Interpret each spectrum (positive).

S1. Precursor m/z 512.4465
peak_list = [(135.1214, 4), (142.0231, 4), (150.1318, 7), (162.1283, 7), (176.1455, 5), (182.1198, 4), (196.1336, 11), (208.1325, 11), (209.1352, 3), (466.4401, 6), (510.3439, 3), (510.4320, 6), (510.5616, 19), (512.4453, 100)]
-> Losses from the precursor: CH2O2 to 466.4401. Small ions: 162.1283 C11H16N+. RT = 10.2 min

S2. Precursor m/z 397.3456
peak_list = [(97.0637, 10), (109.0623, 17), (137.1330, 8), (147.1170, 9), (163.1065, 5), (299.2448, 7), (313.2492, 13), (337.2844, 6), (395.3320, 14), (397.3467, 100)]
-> Ion formula probably C28H45O+. RT = 12.2 min

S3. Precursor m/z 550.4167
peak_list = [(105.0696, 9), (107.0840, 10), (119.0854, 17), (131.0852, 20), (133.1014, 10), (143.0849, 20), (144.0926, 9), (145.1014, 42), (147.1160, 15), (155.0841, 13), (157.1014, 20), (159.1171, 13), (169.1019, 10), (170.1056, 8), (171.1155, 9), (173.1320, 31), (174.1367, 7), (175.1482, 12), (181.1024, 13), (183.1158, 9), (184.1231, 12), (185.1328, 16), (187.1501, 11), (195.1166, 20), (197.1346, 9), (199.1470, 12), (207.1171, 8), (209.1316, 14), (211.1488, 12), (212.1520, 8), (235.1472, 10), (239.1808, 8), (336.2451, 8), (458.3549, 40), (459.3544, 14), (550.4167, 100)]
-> Losses from the precursor: C3H9NO2 to 459.3544. Small ions: 173.1320 C13H17+, 169.1019 C13H13+, 159.1171 C12H15+, 157.1014 C12H13+, 145.1014 C11H13+, 143.0849 C11H11+, 133.1014 C10H13+, 131.0852 C10H11+, 119.0854 C9H11+, 105.0696 C8H9+. RT = 12.6 min

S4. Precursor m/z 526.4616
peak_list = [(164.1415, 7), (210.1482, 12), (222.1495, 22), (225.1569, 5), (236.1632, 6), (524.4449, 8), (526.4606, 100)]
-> Formula candidates: C35H60NO2+ (score 0.82, explains 73%). If right, neutral C35H59NO2, [M+H]+. Under C35H60NO2+: fragment formulas: 236.1632 C14H22NO2+, 222.1495 C13H20NO2+, 210.1482 C12H20NO2+. RT = 10.4 min

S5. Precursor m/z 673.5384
peak_list = [(109.0977, 5), (111.1193, 10), (117.0919, 7, "C6H13O2+"), (121.1005, 8, "C9H13+"), (141.1252, 12), (147.1121, 5), (161.1352, 7), (175.1499, 7), (193.1250, 12), (202.1666, 6), (245.2299, 10), (247.1753, 10), (263.2368, 8, "C18H31O+"), (281.2451, 23), (283.2579, 8), (299.2586, 70, "C18H35O3+"), (300.2617, 19), (301.2683, 7), (311.2745, 10, "C23H35+"), (321.2563, 12, "C24H33+"), (339.2681, 6, "C24H35O+"), (340.2724, 12), (357.2791, 100, "C24H37O2+"), (358.2841, 13), (359.2901, 7)]
-> Ion formula probably C42H73O6+. This ion alone may not settle the call. RT = 12.2 min

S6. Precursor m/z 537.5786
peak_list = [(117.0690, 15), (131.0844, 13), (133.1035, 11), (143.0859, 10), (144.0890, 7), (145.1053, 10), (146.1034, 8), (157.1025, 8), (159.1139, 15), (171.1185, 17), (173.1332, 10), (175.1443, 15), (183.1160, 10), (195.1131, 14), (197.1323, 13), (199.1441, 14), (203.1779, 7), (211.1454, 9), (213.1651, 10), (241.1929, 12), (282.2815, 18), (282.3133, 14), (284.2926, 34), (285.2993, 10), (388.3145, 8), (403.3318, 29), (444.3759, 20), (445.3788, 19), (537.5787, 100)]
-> Ion formula probably C36H74NO+. What was isolated is the M+1 isotope of that ion. RT = 11.8 min

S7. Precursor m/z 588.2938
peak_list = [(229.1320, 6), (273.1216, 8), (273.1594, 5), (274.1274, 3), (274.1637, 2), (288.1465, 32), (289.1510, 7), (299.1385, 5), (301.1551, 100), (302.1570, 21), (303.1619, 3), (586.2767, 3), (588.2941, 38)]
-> Formula candidates: C33H43NNaO7+ (score 0.10, explains 95%). RT = 11.0 min

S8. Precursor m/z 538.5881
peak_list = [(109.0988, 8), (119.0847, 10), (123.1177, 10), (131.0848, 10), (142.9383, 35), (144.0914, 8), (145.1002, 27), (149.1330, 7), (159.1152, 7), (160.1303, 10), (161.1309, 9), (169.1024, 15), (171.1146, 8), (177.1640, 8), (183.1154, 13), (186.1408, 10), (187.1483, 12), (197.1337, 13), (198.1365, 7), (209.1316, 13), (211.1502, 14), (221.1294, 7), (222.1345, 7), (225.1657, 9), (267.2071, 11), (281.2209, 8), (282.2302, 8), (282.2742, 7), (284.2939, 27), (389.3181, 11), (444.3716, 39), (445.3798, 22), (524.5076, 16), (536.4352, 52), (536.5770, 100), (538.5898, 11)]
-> Small ions: 149.1330 C11H17+, 123.1177 C9H15+. RT = 12.3 min

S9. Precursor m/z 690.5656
peak_list = [(101.0746, 5), (133.1003, 6, "C10H13+"), (135.1158, 7, "C10H15+"), (161.1333, 13, "C12H17+"), (173.1310, 6), (193.1265, 5), (195.1372, 9, "C12H19O2+"), (196.1456, 5), (201.1625, 7, "C15H21+"), (207.1360, 7), (209.1505, 5), (215.1805, 10, "C16H23+"), (235.1759, 8), (243.1737, 7, "C17H23O+"), (247.1701, 11, "C16H23O2+"), (253.2588, 6), (263.2356, 7, "C18H31O+"), (276.2014, 9), (279.2127, 6), (281.2474, 22, "C18H33O2+"), (282.2838, 10), (299.2584, 100, "C18H35O3+"), (299.3075, 8), (300.2611, 23), (321.2399, 17, "C20H33O3+"), (357.2782, 90, "C24H37O2+"), (358.2799, 22), (359.2831, 8), (673.5439, 6, "C42H73O6+"), (690.5638, 6, "C42H76NO6+ precursor")]
-> Likely CCCCCCCCC=CCCCCCCCC(=O)OC1CCC2(C)C(C1)CC(O)C1C2CC(O)C2(C)C(C(C)CCC(=O)O)CCC12 or a close isomer (C42H72O6, [M+NH4]+). This scan alone may not settle the call. RT = 12.1 min.
Ranked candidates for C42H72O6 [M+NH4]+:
- CCCCCCCCC=CCCCCCCCC(=O)OC1CCC2(C)C(C1)CC(O)C1C2CC(O)C2(C)C(C(C)CCC(=O)O)CCC12 (13%)
- other (87%)

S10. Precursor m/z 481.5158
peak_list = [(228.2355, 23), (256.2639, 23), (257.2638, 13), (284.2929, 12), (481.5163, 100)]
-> The ion is C32H66NO+. What was isolated is the M+1 isotope of that ion. RT = 11.5 min

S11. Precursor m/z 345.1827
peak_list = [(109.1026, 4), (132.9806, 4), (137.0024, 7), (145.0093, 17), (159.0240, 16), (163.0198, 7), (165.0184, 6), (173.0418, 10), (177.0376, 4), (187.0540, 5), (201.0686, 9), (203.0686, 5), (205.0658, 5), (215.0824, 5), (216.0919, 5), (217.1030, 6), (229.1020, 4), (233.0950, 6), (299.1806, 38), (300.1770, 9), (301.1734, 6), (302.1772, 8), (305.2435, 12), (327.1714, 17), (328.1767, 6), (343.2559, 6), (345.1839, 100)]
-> Losses from the precursor: H2O to 327.1714, HNCO to 302.1772. RT = 10.1 min

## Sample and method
Species: Homo sapiens
Mass spectrometer: maXis
Study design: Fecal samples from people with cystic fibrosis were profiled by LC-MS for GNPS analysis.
Sample: clinical group: cystic fibrosis; material: feces
Data set: CF Fecal study
Accession: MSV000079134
